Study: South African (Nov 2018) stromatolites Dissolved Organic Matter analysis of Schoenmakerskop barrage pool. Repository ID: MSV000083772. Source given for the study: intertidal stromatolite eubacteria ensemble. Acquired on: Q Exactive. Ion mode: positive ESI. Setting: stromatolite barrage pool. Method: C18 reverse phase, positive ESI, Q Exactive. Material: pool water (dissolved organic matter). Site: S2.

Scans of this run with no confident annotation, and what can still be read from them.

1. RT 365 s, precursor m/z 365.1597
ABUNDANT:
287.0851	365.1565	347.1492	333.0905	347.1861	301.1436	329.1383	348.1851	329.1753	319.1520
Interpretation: Precursor loses H2O to 347.1492, 2 H2O to 329.1383, CH2O2 + H2O to 301.1436. No formula scored well. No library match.

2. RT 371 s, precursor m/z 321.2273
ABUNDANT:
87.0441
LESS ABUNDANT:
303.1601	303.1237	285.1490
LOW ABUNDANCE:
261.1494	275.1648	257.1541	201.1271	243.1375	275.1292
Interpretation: Ion formula probably C16H33O6+. (p = 0.65).
Annotated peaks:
  87.0441: C4H7O2+
Chance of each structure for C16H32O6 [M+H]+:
  2-[2-[2-(2-hexoxyethoxy)ethoxy]ethoxy]ethyl acetate, CCCCCCOCCOCCOCCOCCOC(C)=O 12%
  none of these 88%

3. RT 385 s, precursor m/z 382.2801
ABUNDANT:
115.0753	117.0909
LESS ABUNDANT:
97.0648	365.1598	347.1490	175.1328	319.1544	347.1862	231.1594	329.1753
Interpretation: Ion C18H40NO7+, likely [M+NH4]+ of C18H36O7; structure open. This scan alone may not settle the call. (p = 0.91).
Annotated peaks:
  175.1328: C9H19O3+
  117.0909: C6H13O2+
  115.0753: C6H11O2+
  97.0648: C6H9O+

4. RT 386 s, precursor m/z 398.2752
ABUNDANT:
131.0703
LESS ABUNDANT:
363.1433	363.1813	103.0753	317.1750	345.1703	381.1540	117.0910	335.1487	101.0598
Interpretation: Ion C18H40NO8+, likely [M+NH4]+ of C18H36O8; structure open. (p = 0.86).
Annotated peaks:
  131.0703: C6H11O3+
  117.0910: C6H13O2+
  103.0753: C5H11O2+
  101.0598: C5H9O2+
Chance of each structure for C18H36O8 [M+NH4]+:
  CC(O)COC(C)COC(C)COC(C)COC(C)COC(C)C(=O)O (in silico) 13%
  CC(O)COC(C)COC(C)COC(C)C(=O)OC(C)COC(C)CO 4%
  none of these 83%

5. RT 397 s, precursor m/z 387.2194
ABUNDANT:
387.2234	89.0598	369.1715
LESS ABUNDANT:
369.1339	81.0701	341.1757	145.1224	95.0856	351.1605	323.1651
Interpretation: Small ions: 145.1224 C8H17O2+, 95.0856 C7H11+, 89.0598 C4H9O2+, 81.0701 C6H9+. Possible markers: 89.0598 (polyethylene glycol unit). No formula scored well. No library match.

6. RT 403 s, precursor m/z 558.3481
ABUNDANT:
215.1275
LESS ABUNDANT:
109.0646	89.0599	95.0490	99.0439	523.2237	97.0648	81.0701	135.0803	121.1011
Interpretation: Ion C25H52NO12+, likely [M+NH4]+ of C25H48O12; structure open. This scan alone may not settle the call. (p = 0.86).
Annotated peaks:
  215.1275: C11H19O4+
  135.0803: C9H11O+
  109.0646: C7H9O+
  99.0439: C5H7O2+
  97.0648: C6H9O+
  95.0490: C6H7O+
  89.0599: C4H9O2+
  81.0701: C6H9+
Chance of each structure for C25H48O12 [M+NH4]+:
  O=C(O)CCCCCCCC(=O)OCCOCCOCCOCCOCCOCCOCCOCCO (in silico) 10%
  O=C(CCCCCCCC(=O)OCCOCCOCCOCCO)OCCOCCOCCOCCO (in silico) 7%
  none of these 83%

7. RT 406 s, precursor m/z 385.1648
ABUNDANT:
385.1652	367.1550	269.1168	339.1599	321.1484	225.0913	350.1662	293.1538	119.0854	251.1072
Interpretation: Composition C22H25O6+; not identified further. (p = 0.98).
Annotated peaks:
  385.1652: C22H25O6+ precursor
  339.1599: C21H23O4+ (loss of CH2O2)
  321.1484: C21H21O3+ (loss of CH2O2 + H2O)
  293.1538: C20H21O2+ (loss of C2H4O4)
  269.1168: C17H17O3+
  251.1072: C17H15O2+
  225.0913: C15H13O2+
  119.0854: C9H11+

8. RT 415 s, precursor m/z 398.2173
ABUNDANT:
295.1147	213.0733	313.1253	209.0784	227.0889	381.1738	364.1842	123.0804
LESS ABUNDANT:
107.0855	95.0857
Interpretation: Composition C20H32NO7+; not identified further. This scan alone may not settle the call.

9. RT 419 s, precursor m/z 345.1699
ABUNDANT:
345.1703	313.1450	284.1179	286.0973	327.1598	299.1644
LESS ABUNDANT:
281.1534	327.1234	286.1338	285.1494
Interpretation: Composition C20H25O5+; not identified further.

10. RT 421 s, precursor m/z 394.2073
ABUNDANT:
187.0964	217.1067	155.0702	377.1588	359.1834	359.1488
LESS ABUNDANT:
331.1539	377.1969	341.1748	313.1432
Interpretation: Ion formula probably C17H32NO9+. This ion alone may not settle the call. (p = 0.58).
Annotated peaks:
  217.1067: C10H17O5+
  187.0964: C9H15O4+
  155.0702: C8H11O3+

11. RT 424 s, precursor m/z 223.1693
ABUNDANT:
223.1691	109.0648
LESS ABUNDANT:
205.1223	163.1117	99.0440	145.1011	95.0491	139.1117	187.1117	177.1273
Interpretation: Ion C14H23O2+, likely [M+H]+ of C14H22O2; structure open. (p = 0.86).
Annotated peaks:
  223.1691: C14H23O2+ precursor
  177.1273: C12H17O+ (loss of C2H6O)
  163.1117: C11H15O+ (loss of C3H8O)
  145.1011: C11H13+ (loss of C3H10O2)
  139.1117: C9H15O+ (loss of C5H8O)
  109.0648: C7H9O+
  99.0440: C5H7O2+
  95.0491: C6H7O+

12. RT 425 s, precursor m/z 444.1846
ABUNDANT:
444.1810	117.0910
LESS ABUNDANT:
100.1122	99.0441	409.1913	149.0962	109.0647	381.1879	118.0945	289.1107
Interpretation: Small ions: 149.0962 C10H13O+, 117.0910 C6H13O2+, 109.0647 C7H9O+, 100.1122 C6H14N+, 99.0441 C5H7O2+. No formula scored well. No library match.

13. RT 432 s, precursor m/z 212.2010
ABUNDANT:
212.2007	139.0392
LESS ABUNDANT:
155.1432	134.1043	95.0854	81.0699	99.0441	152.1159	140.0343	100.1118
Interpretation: Ion formula probably C13H26NO+.

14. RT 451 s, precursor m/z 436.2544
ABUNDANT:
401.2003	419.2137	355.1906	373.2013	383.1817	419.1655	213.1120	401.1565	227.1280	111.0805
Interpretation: Ion formula probably C20H38NO9+. This scan alone may not settle the call.

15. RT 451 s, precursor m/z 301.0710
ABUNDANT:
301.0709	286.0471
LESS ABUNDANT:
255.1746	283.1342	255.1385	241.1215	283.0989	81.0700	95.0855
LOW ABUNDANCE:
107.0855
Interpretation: Ion formula probably C16H13O6+.

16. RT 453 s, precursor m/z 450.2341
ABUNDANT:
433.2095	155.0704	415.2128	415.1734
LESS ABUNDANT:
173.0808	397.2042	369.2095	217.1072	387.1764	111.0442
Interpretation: Small ions: 173.0808 C8H13O4+, 155.0704 C8H11O3+, 111.0442 C6H7O2+. No formula scored well. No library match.

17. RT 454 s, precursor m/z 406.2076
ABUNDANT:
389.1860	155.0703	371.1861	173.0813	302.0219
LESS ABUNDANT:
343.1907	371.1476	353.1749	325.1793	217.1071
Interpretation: Ion formula probably C18H32NO9+.

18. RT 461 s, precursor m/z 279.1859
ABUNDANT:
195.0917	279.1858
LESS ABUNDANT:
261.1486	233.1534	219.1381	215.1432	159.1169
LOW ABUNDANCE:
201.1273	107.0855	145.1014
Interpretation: Ion formula probably C19H23N2+. (p = 0.65).
Annotated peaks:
  279.1858: C19H23N2+ precursor
  195.0917: C13H11N2+ (loss of C6H12)
  159.1169: C12H15+
  145.1014: C11H13+
  107.0855: C8H11+

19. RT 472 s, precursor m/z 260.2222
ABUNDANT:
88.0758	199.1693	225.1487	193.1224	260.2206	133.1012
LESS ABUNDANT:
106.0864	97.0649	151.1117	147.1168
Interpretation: Ion C14H30NO3+, likely [M+H]+ of C14H29NO3; structure open. Likely class: Fatty Acyls. This scan alone may not settle the call. (p = 0.84).
Annotated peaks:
  260.2206: C14H30NO3+ precursor
  199.1693: C12H23O2+ (loss of C2H7NO)
  147.1168: C11H15+
  133.1012: C10H13+
  106.0864: C4H12NO2+
  97.0649: C6H9O+
  88.0758: C4H10NO+
Chance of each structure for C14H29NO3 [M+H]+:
  N,N-bis(2-hydroxyethyl)decanamide, CCCCCCCCCC(=O)N(CCO)CCO 30%
  2-(2-hydroxyethylamino)ethyl decanoate, CCCCCCCCCC(=O)OCCNCCO 6%
  none of these 64%

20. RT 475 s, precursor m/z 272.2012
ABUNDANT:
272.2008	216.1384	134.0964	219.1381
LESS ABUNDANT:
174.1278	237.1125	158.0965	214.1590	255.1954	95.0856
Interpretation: Ion formula probably C18H26NO+. (p = 0.88).
Annotated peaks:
  272.2008: C18H26NO+ precursor
  216.1384: C14H18NO+ (loss of C4H8)
  214.1590: C15H20N+ (loss of C3H6O)
  174.1278: C12H16N+ (loss of C6H10O)
  158.0965: C11H12N+
  134.0964: C9H12N+
  95.0856: C7H11+

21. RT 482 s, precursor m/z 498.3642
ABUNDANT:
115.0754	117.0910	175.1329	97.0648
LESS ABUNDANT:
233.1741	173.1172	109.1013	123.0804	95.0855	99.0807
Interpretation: Ion C24H52NO9+, likely [M+NH4]+ of C24H48O9; structure open. (p = 0.86).
Annotated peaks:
  233.1741: C12H25O4+
  175.1329: C9H19O3+
  173.1172: C9H17O3+
  123.0804: C8H11O+
  117.0910: C6H13O2+
  115.0754: C6H11O2+
  109.1013: C8H13+
  99.0807: C6H11O+
  97.0648: C6H9O+
  95.0855: C7H11+

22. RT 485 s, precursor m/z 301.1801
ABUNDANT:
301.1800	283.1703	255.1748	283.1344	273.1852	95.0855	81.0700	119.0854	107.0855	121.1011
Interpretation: Composition C19H25O3+; not identified further. (p = 0.99).
Annotated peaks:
  301.1800: C19H25O3+ precursor
  273.1852: C18H25O2+ (loss of CO)
  255.1748: C18H23O+ (loss of CH2O2)
  119.0854: C9H11+
  107.0855: C8H11+
  95.0855: C7H11+
  81.0700: C6H9+

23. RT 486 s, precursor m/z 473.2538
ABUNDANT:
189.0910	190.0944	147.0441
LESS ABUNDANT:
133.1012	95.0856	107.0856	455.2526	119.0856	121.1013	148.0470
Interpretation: Ion C27H37O7+, likely [M+H]+ of C27H36O7; structure open. (p = 0.77).
Annotated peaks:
  189.0910: C12H13O2+
  147.0441: C9H7O2+
  133.1012: C10H13+
  119.0856: C9H11+
  107.0856: C8H11+
  95.0856: C7H11+

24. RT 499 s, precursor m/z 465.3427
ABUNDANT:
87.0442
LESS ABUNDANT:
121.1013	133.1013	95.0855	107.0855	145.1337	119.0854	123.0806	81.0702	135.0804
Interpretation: Candidate ion formulas, none certain: C24H49O8+, score 0.68. The first would be C24H48O8 as [M+H]+. If C24H49O8+: fragments: 135.0804 C9H11O+, 133.1013 C10H13+, 123.0806 C8H11O+, 119.0854 C9H11+, 107.0855 C8H11+, 95.0855 C7H11+, 87.0442 C4H7O2+, 81.0702 C6H9+. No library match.

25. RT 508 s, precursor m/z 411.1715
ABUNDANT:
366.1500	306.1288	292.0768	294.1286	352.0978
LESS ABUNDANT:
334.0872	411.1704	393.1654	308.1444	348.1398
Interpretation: Precursor loses CH3NO to 366.1500, C3H9N to 352.0978. Candidate ion formulas, none certain: C23H24FN2O4+, score 0.18. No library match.

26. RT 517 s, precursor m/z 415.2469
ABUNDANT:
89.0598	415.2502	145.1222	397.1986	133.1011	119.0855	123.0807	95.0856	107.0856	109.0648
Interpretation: Small ions: 145.1222 C8H17O2+, 133.1011 C10H13+, 123.0807 C8H11O+, 119.0855 C9H11+, 109.0648 C7H9O+, 107.0856 C8H11+, 95.0856 C7H11+, 89.0598 C4H9O2+. Possible markers: 89.0598 (polyethylene glycol unit). No formula scored well. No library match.

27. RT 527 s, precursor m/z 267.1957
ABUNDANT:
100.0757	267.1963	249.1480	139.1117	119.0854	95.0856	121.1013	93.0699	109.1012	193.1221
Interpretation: Composition C16H27O3+; not identified further. (p = 0.99).
Annotated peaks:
  267.1963: C16H27O3+ precursor
  193.1221: C12H17O2+ (loss of C4H10O)
  139.1117: C9H15O+
  119.0854: C9H11+
  109.1012: C8H13+
  95.0856: C7H11+
  93.0699: C7H9+

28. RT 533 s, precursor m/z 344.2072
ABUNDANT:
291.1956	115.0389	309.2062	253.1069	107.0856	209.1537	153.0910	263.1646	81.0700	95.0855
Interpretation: Ion formula probably C17H30NO6+. This scan alone may not settle the call. (p = 0.89).
Annotated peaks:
  263.1646: C16H23O3+ (loss of CH7NO3)
  209.1537: C13H21O2+
  153.0910: C9H13O2+
  115.0389: C5H7O3+
  107.0856: C8H11+
  95.0855: C7H11+
  81.0700: C6H9+

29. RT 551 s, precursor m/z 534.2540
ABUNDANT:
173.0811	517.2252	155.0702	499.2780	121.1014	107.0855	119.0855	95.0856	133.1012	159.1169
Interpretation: Small ions: 173.0811 C8H13O4+, 159.1169 C12H15+, 155.0702 C8H11O3+, 133.1012 C10H13+, 119.0855 C9H11+, 107.0855 C8H11+, 95.0856 C7H11+. No formula scored well. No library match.

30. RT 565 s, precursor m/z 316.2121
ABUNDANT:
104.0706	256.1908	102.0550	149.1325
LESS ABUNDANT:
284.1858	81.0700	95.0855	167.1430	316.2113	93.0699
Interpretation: Ion C16H30NO5+, likely [M+H]+ of C16H29NO5; structure open. Likely class: Carboxylic acids and derivatives. (p = 0.88).
Annotated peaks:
  316.2113: C16H30NO5+ precursor
  284.1858: C15H26NO4+ (loss of CH4O)
  256.1908: C14H26NO3+ (loss of C2H4O2)
  167.1430: C11H19O+
  149.1325: C11H17+
  104.0706: C4H10NO2+
  102.0550: C4H8NO2+
  95.0855: C7H11+
  93.0699: C7H9+
  81.0700: C6H9+

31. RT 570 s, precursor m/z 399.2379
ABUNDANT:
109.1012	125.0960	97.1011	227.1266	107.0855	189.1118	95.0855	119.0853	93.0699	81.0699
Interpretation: Candidate ion formulas, none certain: C21H35O7+, score 0.81. If C21H35O7+: peaks explained: 189.1118 C9H17O4+, 125.0960 C8H13O+, 119.0853 C9H11+, 109.1012 C8H13+, 107.0855 C8H11+, 97.1011 C7H13+, 95.0855 C7H11+, 93.0699 C7H9+, 81.0699 C6H9+. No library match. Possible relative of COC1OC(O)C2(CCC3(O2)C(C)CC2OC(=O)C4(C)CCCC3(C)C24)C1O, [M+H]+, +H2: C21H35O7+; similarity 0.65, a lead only.

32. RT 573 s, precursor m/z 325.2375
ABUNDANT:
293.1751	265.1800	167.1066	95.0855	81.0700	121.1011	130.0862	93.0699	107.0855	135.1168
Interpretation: Composition C19H33O4+; not identified further. (p = 1.00).
Annotated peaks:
  265.1800: C16H25O3+ (loss of C3H8O)
  167.1066: C10H15O2+
  135.1168: C10H15+
  107.0855: C8H11+
  95.0855: C7H11+
  93.0699: C7H9+
  81.0700: C6H9+

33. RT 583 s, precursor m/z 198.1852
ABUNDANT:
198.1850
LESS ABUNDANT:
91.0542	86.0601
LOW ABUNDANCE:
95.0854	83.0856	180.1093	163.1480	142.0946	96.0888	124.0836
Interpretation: Ion C12H24NO+, likely [M+H]+ of C12H23NO; structure open. (p = 0.85).
Annotated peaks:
  198.1850: C12H24NO+ precursor
  163.1480: C12H19+ (loss of H2O + NH3)
  95.0854: C7H11+
  91.0542: C7H7+
  86.0601: C4H8NO+
  83.0856: C6H11+

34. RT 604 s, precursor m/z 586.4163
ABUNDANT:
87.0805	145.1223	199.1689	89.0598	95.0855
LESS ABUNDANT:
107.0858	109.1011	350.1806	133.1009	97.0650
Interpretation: Candidate ion formulas, none certain: C28H60NO11+, score 0.58. If C28H60NO11+: fragments: 199.1689 C12H23O2+, 145.1223 C8H17O2+, 133.1009 C10H13+, 109.1011 C8H13+, 107.0858 C8H11+, 97.0650 C6H9O+, 95.0855 C7H11+, 89.0598 C4H9O2+, 87.0805 C5H11O+. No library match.
